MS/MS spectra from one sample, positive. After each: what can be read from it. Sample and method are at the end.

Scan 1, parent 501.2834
strong (>30%): 155.010 [C3H8O5P+] 329.268 [C19H37O4+] 98.984 [H4O4P+]
medium (5-30%): 465.261 [C22H42O8P+ (2 H2O lost)] 229.047 [C6H14O7P+] 312.260
weak (<5%): 409.234 [C19H38O7P+ (C3H8O3 lost)] 75.044 [C3H7O2+] 311.258 83.086 97.101 154.087 195.042 173.021 447.346
-> Best ion formula, uncertain: C22H46O10P+. Retention 4.9 min.
Ranked candidates for C22H45O10P [M+H]+: CCCCCCCCCCCCCCCC(=O)OCC(O)C(O)OP(=O)(O)OCC(O)CO, p=37%; CCCCCCCCCCCCCCCC(=O)OCC(COP(=O)(O)OCC(O)CO)OO, p=8%; CC(C)CCCCCCCCCCCCC(=O)OCC(COC(C(O)CO)P(=O)(O)O)OO, p=3%; none of these, p=52%

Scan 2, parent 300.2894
strong (>30%): 300.291 [precursor]
medium (5-30%): 104.071 [C4H10NO2+] 282.279 [C18H36NO+ (H2O lost)] 254.198
weak (<5%): 99.044 [C5H7O2+] 144.044 265.217 212.152 85.101 [C6H13+] 155.106 [C9H15O2+] 81.070 [C6H9+] 95.086 [C7H11+] 83.086 [C6H11+] 252.268 [C17H34N+ (CH4O2 lost)] 109.102 [C8H13+] 264.270 [C18H34N+ (2 H2O lost)] 107.086 [C8H11+] 97.101 [C7H13+] 156.090 121.101 [C9H13+] 123.117 [C9H15+] 282.193 159.118 253.196 198.136 155.086 93.070 133.101
-> C18H38NO2+; most likely C18H37NO2 as [M+H]+. No structure assigned. Retention 5.0 min.

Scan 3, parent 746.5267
strong (>30%): 131.070 [C6H11O3+]
medium (5-30%): 103.075 [C5H11O2+] 117.091 [C6H13O2+] 189.112 [C9H17O4+]
weak (<5%): 175.133 [C9H19O3+] 447.347 115.075 247.154
-> C36H76NO14+; most likely C36H72O14 as [M+NH4]+. No structure assigned. Retention 5.0 min.
Ranked candidates for C36H72O14 [M+NH4]+: CC(O)COC(C)COC(C)COC(C)COC(C)COC(C)COC(C)COC(C)COC(C)COC(C)COC(C)COC(C)C(=O)O (in silico), p=10%; CC(O)COC(C)COC(C)COC(C)COC(C)COC(C)COC(C)COC(C)COC(C)COC(C)COC(C)COCCC(=O)O, p=5%; none of these, p=85%

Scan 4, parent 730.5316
strong (>30%): 117.091 [C6H13O2+] 115.075 [C6H11O2+] 175.133 [C9H19O3+]
medium (5-30%): 233.175 [C12H25O4+] 97.065 [C6H9O+] 447.347 99.080 [C6H11O+] 730.533 [precursor] 325.274 [C20H37O3+]
weak (<5%): 101.096 [C6H13O+] 87.044 [C4H7O2+] 291.216 173.118 448.352 133.086 89.060 157.123 231.158 154.086
-> C36H76NO13+; most likely C36H72O13 as [M+NH4]+. No structure assigned. Retention 5.0 min.
Ranked candidates for C36H72O13 [M+NH4]+: CC(O)COC(C)COC(C)COC(C)COC(C)COC(C)COC(C)COC(C)COC(C)COC(C)COC(C)COCC1CO1 (in silico), p=11%; none of these, p=89%

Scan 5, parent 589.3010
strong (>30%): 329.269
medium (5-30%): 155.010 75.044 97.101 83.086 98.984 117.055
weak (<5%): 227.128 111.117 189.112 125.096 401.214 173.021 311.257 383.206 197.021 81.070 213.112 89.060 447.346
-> Formula candidates: C30H46NaO10+ (97% of fragment height). Small ions: 117.055 C5H9O3+, 97.101 C7H13+, 83.086 C6H11+, 75.044 C3H7O2+. Retention 4.7 min.

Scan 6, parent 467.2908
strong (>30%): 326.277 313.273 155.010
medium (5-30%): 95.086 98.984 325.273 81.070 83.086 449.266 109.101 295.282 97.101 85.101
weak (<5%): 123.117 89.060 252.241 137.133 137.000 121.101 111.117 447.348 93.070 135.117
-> Small ions: 109.101 C8H13+, 97.101 C7H13+, 95.086 C7H11+, 85.101 C6H13+, 83.086 C6H11+, 81.070 C6H9+. Retention 5.1 min.

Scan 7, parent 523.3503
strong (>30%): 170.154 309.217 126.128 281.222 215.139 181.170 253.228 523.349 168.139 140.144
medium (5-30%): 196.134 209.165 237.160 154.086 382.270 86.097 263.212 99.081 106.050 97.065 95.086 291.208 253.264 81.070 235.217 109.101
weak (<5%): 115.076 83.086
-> Small ions: 168.139 C10H18NO+, 140.144 C9H18N+, 126.128 C8H16N+, 109.101 C8H13+, 106.050 C3H8NO3+, 95.086 C7H11+, 86.097 C5H12N+, 81.070 C6H9+. Retention 5.0 min.

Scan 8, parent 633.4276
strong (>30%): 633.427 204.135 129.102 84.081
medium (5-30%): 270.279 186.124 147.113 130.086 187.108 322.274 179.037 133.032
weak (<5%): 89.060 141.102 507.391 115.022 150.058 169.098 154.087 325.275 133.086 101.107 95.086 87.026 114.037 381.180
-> Small ions: 147.113 C6H15N2O2+, 141.102 C7H13N2O+, 89.060 C4H9O2+, 84.081 C5H10N+. Retention 5.0 min.

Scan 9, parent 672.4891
strong (>30%): 117.091 [C6H13O2+] 115.075 [C6H11O2+] 175.133 [C9H19O3+]
medium (5-30%): 233.175 [C12H25O4+] 97.065 [C6H9O+] 447.348 99.080 [C6H11O+]
weak (<5%): 672.494 [precursor] 173.117 101.096 291.216 87.044 157.123 89.060 231.159
-> C33H70NO12+; most likely C33H66O12 as [M+NH4]+. No structure assigned. Retention 4.9 min.
Ranked candidates for C33H66O12 [M+NH4]+: CC(O)COC(C)COC(C)COC(C)COC(C)COC(C)COC(C)COC(C)COC(C)COC(C)COCC1CO1 (in silico), p=13%; none of these, p=87%

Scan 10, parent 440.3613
strong (>30%): 173.154 [C10H21O2+] 115.112 [C7H15O+] 117.091 [C6H13O2+] 89.060 [C4H9O2+] 112.112 209.165 281.222 133.086 [C6H13O3+]
medium (5-30%): 423.331 [C22H47O7+ (NH3 lost)] 138.091 140.143 285.217 126.128 85.101 [C6H13+] 128.107 227.176 299.232 283.175 [C12H27O7+] 110.097 309.217 237.159 255.170 175.133 [C9H19O3+] 114.092 231.195 [C13H27O3+] 177.112 [C8H17O4+] 86.097 101.096 [C6H13O+]
-> Best ion formula, uncertain: C22H50NO7+. A better scan would help confirm this. Retention 5.1 min.

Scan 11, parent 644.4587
strong (>30%): 87.044 [C4H7O2+] 117.091 [C6H13O2+]
medium (5-30%): 175.133 [C9H19O3+] 131.070 [C6H11O3+] 115.075 [C6H11O2+] 233.175 [C12H25O4+]
weak (<5%): 145.086 [C7H13O3+] 203.128 447.348 89.060 154.086 99.080
-> C31H66NO12+; most likely C31H62O12 as [M+NH4]+. No structure assigned. Retention 5.0 min.

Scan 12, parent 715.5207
strong (>30%): 117.091 [C6H13O2+] 175.133 [C9H19O3+]
medium (5-30%): 115.076 [C6H11O2+] 233.175 [C12H25O4+] 447.347 99.081 [C6H11O+]
weak (<5%): 101.096 [C6H13O+] 115.087 97.065 448.351 87.044
-> [M+H]+ of C36H74O13; best candidate, uncertain: PPG (12), CC(O)COC(C)COC(C)COC(C)COC(C)COC(C)COC(C)COC(C)COC(C)COC(C)COC(C)COC(C)CO. Likely class: Organooxygen compounds. Retention 4.9 min.
Ranked candidates for C36H74O13 [M+H]+: PPG (12), CC(O)COC(C)COC(C)COC(C)COC(C)COC(C)COC(C)COC(C)COC(C)COC(C)COC(C)COC(C)CO, p=69%; none of these, p=31%

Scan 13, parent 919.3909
strong (>30%): 357.056 757.339 [C31H59NaO17P+] 176.992 [C3H7NaO5P+]
medium (5-30%): 265.008 [C6H11NaO8P+] 203.053 [C6H12NaO6+] 519.109 195.003 [C3H9NaO6P+] 603.336 283.019 [C6H13NaO9P+]
weak (<5%): 365.106 919.390 [precursor] 339.046
-> Best ion formula, uncertain: C37H69NaO22P+. Likely class: Glycerophospholipids. Retention 4.8 min.
Ranked candidates for C37H69O22P [M+Na]+: LPIM2(16:0/0:0), CCCCCCCCCCCCCCCC(=O)OCC(O)COP(=O)(O)OC1C(OC2OC(CO)C(O)C(O)C2O)C(O)C(O)C(O)C1OC1OC(CO)C(O)C(O)C1O, p=25%; none of these, p=75%

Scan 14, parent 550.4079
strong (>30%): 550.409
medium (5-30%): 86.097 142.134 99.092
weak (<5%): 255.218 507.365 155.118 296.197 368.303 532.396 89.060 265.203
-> Best ion formula, uncertain: C32H56NO6+. This ion alone may not settle the call. Retention 4.7 min.

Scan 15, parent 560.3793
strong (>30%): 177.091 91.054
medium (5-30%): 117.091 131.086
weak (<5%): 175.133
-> Formula candidates: C29H54NO9+ (100% of fragment height). If C29H54NO9+: assigned ions: 177.091 C11H13O2+, 175.133 C9H19O3+, 131.086 C10H11+, 117.091 C6H13O2+, 91.054 C7H7+. Retention 5.1 min.

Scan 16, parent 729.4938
strong (>30%): 131.070 [C6H11O3+]
medium (5-30%): 103.075 [C5H11O2+] 117.091 [C6H13O2+]
weak (<5%): 175.133 [C9H19O3+] 189.112 447.348 115.075 154.086
-> C36H73O14+; most likely C36H72O14 as [M+H]+. No structure assigned. Likely class: Organooxygen compounds. Retention 5.0 min.
Ranked candidates for C36H72O14 [M+H]+: CC(O)COC(C)COC(C)COC(C)COC(C)COC(C)COC(C)COC(C)COC(C)COC(C)COC(C)COCCC(=O)O, p=8%; CC(O)COC(C)COC(C)COC(C)COC(C)COC(C)COC(C)COC(C)COC(C)COC(C)COC(C)COC(C)C(=O)O (in silico), p=6%; none of these, p=86%

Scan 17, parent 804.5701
strong (>30%): 131.070 [C6H11O3+]
medium (5-30%): 117.091 [C6H13O2+] 103.075 [C5H11O2+] 189.112 [C9H17O4+] 175.133 [C9H19O3+]
weak (<5%): 115.076 447.347 247.154
-> C39H82NO15+; most likely C39H78O15 as [M+NH4]+. No structure assigned. Retention 5.1 min.
Ranked candidates for C39H78O15 [M+NH4]+: CC(O)COC(C)COC(C)COC(C)COC(C)COC(C)COC(C)COC(C)COC(C)COC(C)COC(C)COC(C)COC(C)C(=O)O (in silico), p=7%; CC(O)COC(C)COC(C)COC(C)COC(C)COC(C)COC(C)COC(C)COC(C)COC(C)COC(C)COC(C)COCCC(=O)O, p=6%; none of these, p=87%

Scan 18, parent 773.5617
strong (>30%): 117.091 [C6H13O2+] 175.133 [C9H19O3+]
medium (5-30%): 115.075 [C6H11O2+] 233.175 [C12H25O4+] 447.347 99.081 [C6H11O+]
weak (<5%): 101.096 [C6H13O+] 97.065 87.044 448.352
-> [M+H]+ of C39H80O14; best candidate, uncertain: CC(O)COC(C)COC(C)COC(C)COC(C)COC(C)COC(C)COC(C)COC(C)COC(C)COC(C)COC(C)COC(C)CO. Likely class: Organooxygen compounds. Retention 5.1 min.
Ranked candidates for C39H80O14 [M+H]+: CC(O)COC(C)COC(C)COC(C)COC(C)COC(C)COC(C)COC(C)COC(C)COC(C)COC(C)COC(C)COC(C)CO, p=65%; none of these, p=35%

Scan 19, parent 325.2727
strong (>30%): 325.273 [precursor]
medium (5-30%): 307.227 95.086 [C7H11+] 81.070 [C6H9+] 83.086 [C6H11+] 165.128 [C11H17O+] 289.216 97.101 [C7H13+] 121.101 [C9H13+] 109.101 [C8H13+] 135.117 [C10H15+] 93.070 [C7H9+] 107.086 [C8H11+] 261.221 [C18H29O+ (C2H8O2 lost)]
weak (<5%): 99.081 [C6H11O+] 149.133 [C11H17+] 85.065 [C5H9O+] 123.117 [C9H15+] 79.055 [C6H7+] 97.065 [C6H9O+] 181.159 [C12H21O+] 209.117 111.081 [C7H11O+] 139.112 [C9H15O+] 163.148 [C12H19+] 109.065 [C7H9O+] 111.117 [C8H15+] 137.133 [C10H17+]
-> Best ion formula, uncertain: C20H37O3+. Retention 5.1 min.

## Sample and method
Source: Amycolatopsis
Acquired on: Q-Exactive
Study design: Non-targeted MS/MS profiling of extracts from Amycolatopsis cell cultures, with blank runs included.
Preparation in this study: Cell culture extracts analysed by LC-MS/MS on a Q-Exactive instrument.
Sample metadata: material: cell culture extract; method: Q-Exactive LC-MS/MS
Study: Amycolatopsis Extracts
